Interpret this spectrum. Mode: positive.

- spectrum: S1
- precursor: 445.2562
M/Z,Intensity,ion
445.255,999,C24H38NaO6+ (precursor)
333.131,110,C16H22NaO6+ (loss of C8H16)
199.073,94,C11H12NaO2+
400.254,93,
95.086,52,C7H11+
299.162,51,C17H24NaO3+ (loss of C7H14O3)
117.091,43,C6H13O2+
301.141,42,C16H22NaO4+ (loss of C8H16O2)
316.183,41,
107.086,38,C8H11+
//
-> Ion formula probably C24H38NaO6+. Elutes at 628 s.

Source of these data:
Source given for the study: environmental samples
Instrument: Q-Exactive
Preparation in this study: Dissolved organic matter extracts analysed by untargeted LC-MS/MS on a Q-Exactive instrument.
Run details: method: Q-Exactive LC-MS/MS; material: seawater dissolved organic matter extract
Dataset: DOM Scripps Pier - 02162016
Keywords: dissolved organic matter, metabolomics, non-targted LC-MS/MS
